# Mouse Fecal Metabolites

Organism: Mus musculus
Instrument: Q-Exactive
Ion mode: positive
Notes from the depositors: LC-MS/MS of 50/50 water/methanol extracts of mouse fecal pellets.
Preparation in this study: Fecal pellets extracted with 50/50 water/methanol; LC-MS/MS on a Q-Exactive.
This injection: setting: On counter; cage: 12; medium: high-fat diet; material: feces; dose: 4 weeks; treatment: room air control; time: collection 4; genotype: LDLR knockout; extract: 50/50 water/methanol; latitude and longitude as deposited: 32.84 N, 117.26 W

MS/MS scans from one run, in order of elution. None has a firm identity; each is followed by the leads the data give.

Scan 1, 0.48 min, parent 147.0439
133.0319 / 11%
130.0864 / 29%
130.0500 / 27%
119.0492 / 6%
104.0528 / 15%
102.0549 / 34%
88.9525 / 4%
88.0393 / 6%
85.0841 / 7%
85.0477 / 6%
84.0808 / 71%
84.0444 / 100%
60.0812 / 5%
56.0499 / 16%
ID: By mass alone: 84.0808 C5H10N+, 84.0444 C4H6NO+, 56.0499 C3H6N+. Commonly read as 84.0808 (lysine or pipecolate immonium), 84.0444 (glutamate or glutamine fragment), though other structures fit. No confident formula. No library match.

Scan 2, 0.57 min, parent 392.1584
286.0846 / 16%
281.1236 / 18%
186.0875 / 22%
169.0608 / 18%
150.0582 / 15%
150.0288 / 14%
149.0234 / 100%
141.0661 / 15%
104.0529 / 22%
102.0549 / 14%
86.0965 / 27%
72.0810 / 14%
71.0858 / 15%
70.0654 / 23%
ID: By mass alone: 102.0549 C4H8NO2+, 86.0965 C5H12N+, 72.0810 C4H10N+, 71.0858 C5H11+, 70.0654 C4H8N+. Commonly read as 86.0965 (leucine or isoleucine immonium), 70.0654 (proline immonium), though other structures fit. No confident formula. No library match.

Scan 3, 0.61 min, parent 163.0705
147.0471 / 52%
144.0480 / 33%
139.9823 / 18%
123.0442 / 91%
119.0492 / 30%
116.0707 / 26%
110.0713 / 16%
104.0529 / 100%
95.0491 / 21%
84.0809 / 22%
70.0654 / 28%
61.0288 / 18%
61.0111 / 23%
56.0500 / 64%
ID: By mass alone: 116.0707 C5H10NO2+, 84.0809 C5H10N+, 61.0288 C2H5O2+, 56.0500 C3H6N+. Commonly read as 84.0809 (lysine or pipecolate immonium), though other structures fit. No confident formula. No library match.

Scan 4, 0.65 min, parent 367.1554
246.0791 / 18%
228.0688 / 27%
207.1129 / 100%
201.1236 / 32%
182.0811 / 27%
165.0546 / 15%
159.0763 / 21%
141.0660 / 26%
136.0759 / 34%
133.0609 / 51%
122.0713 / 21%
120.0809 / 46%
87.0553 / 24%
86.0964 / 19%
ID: By mass alone: 120.0809 C8H10N+, 87.0553 C3H7N2O+, 86.0964 C5H12N+. Commonly read as 120.0809 (phenylalanine immonium), 86.0964 (leucine or isoleucine immonium), though other structures fit. No confident formula. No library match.

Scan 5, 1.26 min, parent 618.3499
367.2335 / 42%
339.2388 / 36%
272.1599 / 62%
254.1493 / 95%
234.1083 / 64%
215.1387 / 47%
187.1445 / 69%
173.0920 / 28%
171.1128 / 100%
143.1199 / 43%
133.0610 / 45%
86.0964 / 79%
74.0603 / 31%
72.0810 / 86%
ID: By mass alone: 86.0964 C5H12N+, 74.0603 C3H8NO+, 72.0810 C4H10N+. Commonly read as 86.0964 (leucine or isoleucine immonium), though other structures fit. No confident formula. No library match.

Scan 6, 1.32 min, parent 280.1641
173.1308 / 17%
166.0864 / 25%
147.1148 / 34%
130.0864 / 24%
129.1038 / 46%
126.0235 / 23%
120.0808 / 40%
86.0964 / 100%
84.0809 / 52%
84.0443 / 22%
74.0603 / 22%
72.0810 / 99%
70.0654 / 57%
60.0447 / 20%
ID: Best ion formula, uncertain: C14H22N3O3+. Confidence 0.79.
Peak assignments: m/z 166.0864 C9H12NO2+ | m/z 130.0864 C6H12NO2+ | m/z 120.0808 C8H10N+ | m/z 86.0964 C5H12N+ | m/z 84.0809 C5H10N+ | m/z 84.0443 C4H6NO+ | m/z 74.0603 C3H8NO+ | m/z 72.0810 C4H10N+ | m/z 70.0654 C4H8N+ | m/z 60.0447 C2H6NO+

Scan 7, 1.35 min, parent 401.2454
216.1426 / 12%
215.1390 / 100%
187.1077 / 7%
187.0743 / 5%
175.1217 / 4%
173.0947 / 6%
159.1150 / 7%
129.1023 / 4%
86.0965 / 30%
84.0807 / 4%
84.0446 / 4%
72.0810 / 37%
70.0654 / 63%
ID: By mass alone: 86.0965 C5H12N+, 72.0810 C4H10N+, 70.0654 C4H8N+. Commonly read as 86.0965 (leucine or isoleucine immonium), 70.0654 (proline immonium), though other structures fit. Ranked ion formulas (unconfirmed): C20H37N2O4S+ (90% of fragment height). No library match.

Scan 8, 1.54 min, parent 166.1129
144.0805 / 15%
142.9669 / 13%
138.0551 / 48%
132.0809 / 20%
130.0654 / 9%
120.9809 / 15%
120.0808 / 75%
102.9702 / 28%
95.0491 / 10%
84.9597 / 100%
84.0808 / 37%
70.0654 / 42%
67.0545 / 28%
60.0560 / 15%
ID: No confident formula. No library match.

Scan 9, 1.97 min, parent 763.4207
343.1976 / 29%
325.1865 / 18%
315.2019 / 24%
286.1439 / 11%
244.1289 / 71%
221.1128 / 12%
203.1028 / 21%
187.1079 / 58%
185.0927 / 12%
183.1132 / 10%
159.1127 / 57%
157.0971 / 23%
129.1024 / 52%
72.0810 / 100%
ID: By mass alone: 72.0810 C4H10N+. No confident formula. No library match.

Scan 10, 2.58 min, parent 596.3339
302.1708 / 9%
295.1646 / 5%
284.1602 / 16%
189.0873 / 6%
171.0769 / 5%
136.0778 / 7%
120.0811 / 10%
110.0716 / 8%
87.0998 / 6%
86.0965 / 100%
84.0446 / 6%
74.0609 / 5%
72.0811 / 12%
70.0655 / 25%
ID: By mass alone: 120.0811 C8H10N+, 86.0965 C5H12N+, 84.0446 C4H6NO+, 72.0811 C4H10N+, 70.0655 C4H8N+. Commonly read as 86.0965 (leucine or isoleucine immonium), 70.0655 (proline immonium), though other structures fit. No confident formula. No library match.

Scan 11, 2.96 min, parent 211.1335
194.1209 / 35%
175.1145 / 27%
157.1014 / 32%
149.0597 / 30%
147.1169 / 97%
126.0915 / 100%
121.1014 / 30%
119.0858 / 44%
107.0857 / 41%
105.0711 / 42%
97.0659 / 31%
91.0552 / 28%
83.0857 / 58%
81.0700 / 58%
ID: Losses from the precursor: 3 H2O to 157.1014, CH2O2 + H2O to 147.1169. By mass alone: 147.1169 C11H15+, 121.1014 C9H13+, 119.0858 C9H11+, 107.0857 C8H11+, 97.0659 C6H9O+, 91.0552 C7H7+, 83.0857 C6H11+, 81.0700 C6H9+. Commonly read as 91.0552 (benzyl or tropylium), though other structures fit. No confident formula. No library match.

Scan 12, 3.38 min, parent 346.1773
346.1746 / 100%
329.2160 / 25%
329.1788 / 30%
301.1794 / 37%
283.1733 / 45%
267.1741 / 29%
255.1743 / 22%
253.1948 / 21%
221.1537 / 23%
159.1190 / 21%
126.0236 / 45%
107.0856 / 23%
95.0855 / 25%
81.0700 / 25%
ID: By mass alone: 107.0856 C8H11+, 95.0855 C7H11+, 81.0700 C6H9+. No confident formula. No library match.

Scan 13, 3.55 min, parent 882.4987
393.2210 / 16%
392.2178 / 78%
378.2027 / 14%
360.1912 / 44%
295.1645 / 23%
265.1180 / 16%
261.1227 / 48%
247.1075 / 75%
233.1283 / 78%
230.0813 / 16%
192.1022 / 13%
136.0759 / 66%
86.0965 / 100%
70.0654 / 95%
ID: By mass alone: 86.0965 C5H12N+, 70.0654 C4H8N+. Commonly read as 86.0965 (leucine or isoleucine immonium), 70.0654 (proline immonium), though other structures fit. No confident formula. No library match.

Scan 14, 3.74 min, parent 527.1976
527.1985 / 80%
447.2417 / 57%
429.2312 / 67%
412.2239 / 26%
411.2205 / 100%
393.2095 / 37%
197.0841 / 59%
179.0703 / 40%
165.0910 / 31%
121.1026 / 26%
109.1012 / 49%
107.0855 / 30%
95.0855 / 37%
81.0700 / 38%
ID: Losses from the precursor: SO3 to 447.2417. By mass alone: 121.1026 C9H13+, 109.1012 C8H13+, 107.0855 C8H11+, 95.0855 C7H11+, 81.0700 C6H9+. No confident formula. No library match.

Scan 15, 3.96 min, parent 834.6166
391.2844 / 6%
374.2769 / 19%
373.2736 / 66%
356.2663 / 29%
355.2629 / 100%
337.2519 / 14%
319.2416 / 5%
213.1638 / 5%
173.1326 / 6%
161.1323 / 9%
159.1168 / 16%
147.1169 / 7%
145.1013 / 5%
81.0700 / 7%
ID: Best ion formula, uncertain: C41H88NO15+. This spectrum alone may not be enough to confirm it. Confidence 0.51.
Chance of each structure for C41H84O15 [M+NH4]+: CCCCCCCCCCCCCOCCOCCOCCOCCOCCOCCOCCOCCOCCOCCOCCOCCOCCOCCO, p=0.19 | CC(C)CCCCCCCCCCOCCOCCOCCOCCOCCOCCOCCOCCOCCOCCOCCOCCOCCOCCO, p=0.06 | something else, p=0.75
Peak assignments: m/z 391.2844 C24H39O4+ | m/z 373.2736 C24H37O3+ | m/z 355.2629 C24H35O2+ | m/z 337.2519 C24H33O+ | m/z 319.2416 C24H31+ | m/z 213.1638 C16H21+ | m/z 173.1326 C13H17+ | m/z 161.1323 C12H17+ | m/z 159.1168 C12H15+ | m/z 147.1169 C11H15+ | m/z 145.1013 C11H13+ | m/z 81.0700 C6H9+

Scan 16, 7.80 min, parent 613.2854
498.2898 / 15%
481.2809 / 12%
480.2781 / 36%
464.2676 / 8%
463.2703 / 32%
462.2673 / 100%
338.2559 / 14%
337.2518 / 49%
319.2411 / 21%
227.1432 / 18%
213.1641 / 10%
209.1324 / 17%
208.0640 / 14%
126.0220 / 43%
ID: Tentatively 3-Sulfocholyltaurine, CC(CCC(=O)NCCS(=O)(=O)O)C1CCC2C3C(O)CC4CC(OS(=O)(=O)O)CCC4(C)C3CC(O)C12C or a related isomer (C26H45NO10S2, [M+NH4]+). Likely class: Steroids and steroid derivatives. Confidence 0.52.
Chance of each structure for C26H45NO10S2 [M+NH4]+: 3-Sulfocholyltaurine, CC(CCC(=O)NCCS(=O)(=O)O)C1CCC2C3C(O)CC4CC(OS(=O)(=O)O)CCC4(C)C3CC(O)C12C, p=0.28 | CC(CCC(=O)NCCS(=O)(=O)O)C1CCC2C3C(OS(=O)(=O)O)CC4CC(O)CCC4(C)C3CC(O)C12C, p=0.14 | CC(CCC(=O)NCCS(=O)(=O)O)C1CCC2C3C(O)CC4CC(O)CCC4(C)C3CC(OS(=O)(=O)O)C12C (in silico), p=0.03 | something else, p=0.55
Peak assignments: m/z 498.2898 C23H48NO6S2+ | m/z 227.1432 C16H19O+ | m/z 213.1641 C16H21+ | m/z 208.0640 C7H14NO4S+ | m/z 126.0220 C2H8NO3S+
